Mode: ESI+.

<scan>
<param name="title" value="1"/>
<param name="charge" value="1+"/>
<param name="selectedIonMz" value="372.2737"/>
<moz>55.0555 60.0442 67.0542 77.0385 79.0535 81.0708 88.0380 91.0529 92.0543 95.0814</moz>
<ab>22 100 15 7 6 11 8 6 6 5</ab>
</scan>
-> Ion formula probably C20H38NO5+. It comes off at 100 s.
Assigned peaks: 55.0555: C4H7+ | 60.0442: C2H6NO+ | 67.0542: C5H7+ | 77.0385: C6H5+ | 79.0535: C6H7+ | 81.0708: C6H9+ | 88.0380: C3H6NO2+ | 91.0529: C7H7+

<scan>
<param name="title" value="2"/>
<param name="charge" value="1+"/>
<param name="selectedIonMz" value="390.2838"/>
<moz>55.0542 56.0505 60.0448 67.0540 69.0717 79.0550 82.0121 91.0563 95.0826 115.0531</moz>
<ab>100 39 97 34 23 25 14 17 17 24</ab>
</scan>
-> Ion formula probably C20H40NO6+. This ion alone may not settle the call. It comes off at 100 s.
Assigned peaks: 55.0542: C4H7+ | 56.0505: C3H6N+ | 60.0448: C2H6NO+ | 67.0540: C5H7+ | 79.0550: C6H7+ | 115.0531: C9H7+

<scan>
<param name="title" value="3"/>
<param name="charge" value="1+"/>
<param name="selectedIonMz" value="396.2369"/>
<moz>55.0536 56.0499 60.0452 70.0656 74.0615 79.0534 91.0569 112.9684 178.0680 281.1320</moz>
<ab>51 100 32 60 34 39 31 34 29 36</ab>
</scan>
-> C19H35NNaO6+; most likely C19H35NO6 as [M+Na]+. No structure assigned. This ion alone may not settle the call. It comes off at 103 s.
Assigned peaks: 55.0536: C4H7+ | 56.0499: C3H6N+ | 60.0452: C2H6NO+ | 70.0656: C4H8N+ | 79.0534: C6H7+

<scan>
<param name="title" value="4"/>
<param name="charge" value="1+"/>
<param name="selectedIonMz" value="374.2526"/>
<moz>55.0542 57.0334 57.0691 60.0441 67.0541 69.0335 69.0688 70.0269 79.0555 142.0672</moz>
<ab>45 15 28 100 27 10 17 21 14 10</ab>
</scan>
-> C19H36NO6+; most likely C19H35NO6 as [M+H]+. No structure assigned. It comes off at 103 s.
Assigned peaks: 55.0542: C4H7+ | 57.0334: C3H5O+ | 57.0691: C4H9+ | 60.0441: C2H6NO+ | 67.0541: C5H7+ | 69.0335: C4H5O+ | 69.0688: C5H9+ | 70.0269: C3H4NO+ | 79.0555: C6H7+

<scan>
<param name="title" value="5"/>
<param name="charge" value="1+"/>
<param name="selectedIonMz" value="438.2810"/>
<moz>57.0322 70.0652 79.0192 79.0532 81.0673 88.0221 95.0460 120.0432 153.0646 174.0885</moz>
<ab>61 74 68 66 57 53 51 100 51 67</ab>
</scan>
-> Small ions: 70.0652 C4H8N+, 57.0322 C3H5O+. Often a marker: 70.0652 (proline immonium); isomers are possible. It comes off at 105 s.

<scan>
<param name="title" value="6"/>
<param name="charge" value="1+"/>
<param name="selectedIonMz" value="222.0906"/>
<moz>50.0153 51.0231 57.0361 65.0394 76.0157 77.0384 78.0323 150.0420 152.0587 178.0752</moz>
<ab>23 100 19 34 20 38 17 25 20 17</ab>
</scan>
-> Ion formula probably C15H12NO+. It comes off at 107 s.
Assigned peaks: 51.0231: C4H3+ | 65.0394: C5H5+ | 77.0384: C6H5+ | 78.0323: C5H4N+
Candidates for C15H11NO [M+H]+, with the chance of each: 2,5-Diphenyloxazole, c1ccc(-c2cnc(-c3ccccc3)o2)cc1 (0.32) | none of these (0.68)

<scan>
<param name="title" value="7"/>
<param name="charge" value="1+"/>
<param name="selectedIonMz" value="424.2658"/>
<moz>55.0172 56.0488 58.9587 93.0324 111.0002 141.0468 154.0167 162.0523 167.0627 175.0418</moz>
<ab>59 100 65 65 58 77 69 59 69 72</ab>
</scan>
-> Small ions: 56.0488 C3H6N+, 55.0172 C3H3O+. It comes off at 109 s.

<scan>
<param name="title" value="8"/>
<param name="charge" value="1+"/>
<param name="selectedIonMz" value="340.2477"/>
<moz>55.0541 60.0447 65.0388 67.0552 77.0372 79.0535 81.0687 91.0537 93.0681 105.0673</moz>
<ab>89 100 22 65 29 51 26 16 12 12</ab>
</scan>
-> C19H34NO4+; most likely C19H33NO4 as [M+H]+. No structure assigned. It comes off at 110 s.
Assigned peaks: 55.0541: C4H7+ | 60.0447: C2H6NO+ | 65.0388: C5H5+ | 67.0552: C5H7+ | 77.0372: C6H5+ | 79.0535: C6H7+ | 81.0687: C6H9+ | 91.0537: C7H7+ | 93.0681: C7H9+

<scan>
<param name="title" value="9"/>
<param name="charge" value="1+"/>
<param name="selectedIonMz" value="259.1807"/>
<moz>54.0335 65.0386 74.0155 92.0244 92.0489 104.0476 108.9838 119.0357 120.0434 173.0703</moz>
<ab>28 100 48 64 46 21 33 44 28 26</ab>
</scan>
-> C16H23N2O+; most likely C16H22N2O as [M+H]+. No structure assigned. It comes off at 129 s.
Assigned peaks: 54.0335: C3H4N+ | 65.0386: C5H5+ | 92.0489: C6H6N+ | 104.0476: C7H6N+ | 120.0434: C7H6NO+ | 173.0703: C10H9N2O+ (loss of C6H14)
Candidates for C16H22N2O [M+H]+, with the chance of each: 2-octyl-3H-quinazolin-4-one, CCCCCCCCc1nc2ccccc2c(=O)[nH]1 (0.10) | CCCCCC(CC)c1nc(O)c2ccccc2n1 (in silico) (0.03) | none of these (0.87)

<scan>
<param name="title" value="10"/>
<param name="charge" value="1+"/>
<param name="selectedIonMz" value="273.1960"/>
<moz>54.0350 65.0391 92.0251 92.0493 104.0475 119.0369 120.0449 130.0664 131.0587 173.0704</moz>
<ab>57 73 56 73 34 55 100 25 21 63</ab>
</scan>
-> Small ions: 92.0493 C6H6N+, 65.0391 C5H5+, 54.0350 C3H4N+. Candidate ion formulas, none certain: C17H25N2O+ (score 0.42, explains 81%). It comes off at 138 s.

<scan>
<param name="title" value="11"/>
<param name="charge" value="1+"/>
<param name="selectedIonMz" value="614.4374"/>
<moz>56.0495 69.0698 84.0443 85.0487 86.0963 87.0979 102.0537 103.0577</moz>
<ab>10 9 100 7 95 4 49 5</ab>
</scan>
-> Small ions: 102.0537 C4H8NO2+, 86.0963 C5H12N+, 84.0443 C4H6NO+, 69.0698 C5H9+, 56.0495 C3H6N+. Often a marker: 86.0963 (leucine or isoleucine immonium), 84.0443 (glutamate or glutamine fragment); isomers are possible. It comes off at 142 s.

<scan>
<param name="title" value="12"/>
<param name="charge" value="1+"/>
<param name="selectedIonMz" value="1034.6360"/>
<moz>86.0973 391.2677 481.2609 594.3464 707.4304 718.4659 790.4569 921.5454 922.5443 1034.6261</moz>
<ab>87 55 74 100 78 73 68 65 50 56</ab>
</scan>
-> C50H89N7NaO14+; most likely C50H89N7O14 as [M+Na]+. No structure assigned. This ion alone may not settle the call. It comes off at 143 s.
Assigned peaks: 86.0973: C5H12N+ | 1034.6261: precursor

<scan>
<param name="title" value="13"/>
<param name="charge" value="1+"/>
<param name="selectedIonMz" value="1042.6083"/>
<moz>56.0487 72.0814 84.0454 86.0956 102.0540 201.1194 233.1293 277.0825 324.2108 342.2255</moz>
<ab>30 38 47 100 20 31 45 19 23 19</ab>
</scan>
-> Small ions: 102.0540 C4H8NO2+, 86.0956 C5H12N+, 84.0454 C4H6NO+, 72.0814 C4H10N+, 56.0487 C3H6N+. Often a marker: 86.0956 (leucine or isoleucine immonium), 84.0454 (glutamate or glutamine fragment); isomers are possible. It comes off at 144 s.

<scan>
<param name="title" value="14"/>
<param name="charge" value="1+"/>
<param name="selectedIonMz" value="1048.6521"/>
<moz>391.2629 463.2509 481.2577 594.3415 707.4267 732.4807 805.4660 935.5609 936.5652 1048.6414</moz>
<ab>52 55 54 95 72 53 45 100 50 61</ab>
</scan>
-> Tentatively CC(C)CCCCCCCC(O)CC(=O)NC(CCC(=O)O)C(=O)NC(CC(C)C)C(=O)NC(CC(C)C)C(=O)NC(C(=O)NC(CC(=O)O)C(=O)NC(CC(C)C)C(=O)NC(CC(C)C)C(=O)O)C(C)C or a related isomer (C51H91N7O14, [M+Na]+). It comes off at 145 s.
Candidates for C51H91N7O14 [M+Na]+, with the chance of each: CC(C)CCCCCCCC(O)CC(=O)NC(CCC(=O)O)C(=O)NC(CC(C)C)C(=O)NC(CC(C)C)C(=O)NC(C(=O)NC(CC(=O)O)C(=O)NC(CC(C)C)C(=O)NC(CC(C)C)C(=O)O)C(C)C (0.23) | none of these (0.77)

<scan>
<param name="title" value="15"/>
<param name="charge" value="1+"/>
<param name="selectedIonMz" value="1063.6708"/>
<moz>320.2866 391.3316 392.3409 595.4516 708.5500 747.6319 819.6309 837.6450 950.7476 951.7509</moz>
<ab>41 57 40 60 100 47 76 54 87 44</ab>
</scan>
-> C52H93N7NaO14+; most likely C52H93N7O14 as [M+Na]+. No structure assigned. The selected precursor is its M+1 isotope peak. It comes off at 150 s.

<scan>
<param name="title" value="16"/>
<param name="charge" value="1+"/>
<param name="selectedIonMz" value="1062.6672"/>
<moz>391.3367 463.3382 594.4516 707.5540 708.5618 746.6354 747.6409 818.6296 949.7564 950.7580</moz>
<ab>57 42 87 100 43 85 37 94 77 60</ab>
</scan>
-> C52H93N7NaO14+; most likely C52H93N7O14 as [M+Na]+. No structure assigned. This scan alone may not settle the call. It comes off at 150 s.

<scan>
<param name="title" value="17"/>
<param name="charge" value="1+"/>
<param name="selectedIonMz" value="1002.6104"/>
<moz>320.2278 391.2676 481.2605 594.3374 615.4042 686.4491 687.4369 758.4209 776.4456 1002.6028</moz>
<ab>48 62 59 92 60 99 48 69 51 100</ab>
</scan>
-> Tentatively CC(C)CCCCCCC1CC(=O)NC(CCC(=O)O)C(=O)NC(CC(C)C)C(=O)NC(CC(C)C)C(=O)NC(C(C)C)C(=O)NC(CC(=O)O)C(=O)NC(CC(C)C)C(=O)NC(C(C)C)C(=O)O1 or a related isomer (C49H85N7O13, [M+Na]+). Likely class: Peptidomimetics. This scan alone may not settle the call. It comes off at 153 s.

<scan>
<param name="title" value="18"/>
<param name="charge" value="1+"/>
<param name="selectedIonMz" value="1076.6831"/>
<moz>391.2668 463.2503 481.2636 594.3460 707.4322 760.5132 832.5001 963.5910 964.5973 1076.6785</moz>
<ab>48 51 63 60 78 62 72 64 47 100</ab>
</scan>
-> C53H95N7NaO14+; most likely C53H95N7O14 as [M+Na]+. No structure assigned. It comes off at 155 s.

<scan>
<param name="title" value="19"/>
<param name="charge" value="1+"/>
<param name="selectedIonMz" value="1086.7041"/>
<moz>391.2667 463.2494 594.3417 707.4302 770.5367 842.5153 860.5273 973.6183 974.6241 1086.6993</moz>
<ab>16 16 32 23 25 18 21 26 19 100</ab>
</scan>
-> C55H97N7NaO13+; most likely C55H97N7O13 as [M+Na]+. No structure assigned. Likely class: Peptidomimetics. This ion alone may not settle the call. It comes off at 178 s.

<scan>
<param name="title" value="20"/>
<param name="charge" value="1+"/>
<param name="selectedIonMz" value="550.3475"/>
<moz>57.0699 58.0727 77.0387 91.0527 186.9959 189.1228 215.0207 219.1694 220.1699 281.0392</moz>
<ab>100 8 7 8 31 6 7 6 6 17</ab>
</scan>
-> Small ions: 77.0387 C6H5+, 57.0699 C4H9+. It comes off at 190 s.

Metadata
Organism: Antarctic bacteria
Acquired on: Agilent QTOF
Treatment: lipopolysaccharide (LPS)
Medium: M2
Dataset: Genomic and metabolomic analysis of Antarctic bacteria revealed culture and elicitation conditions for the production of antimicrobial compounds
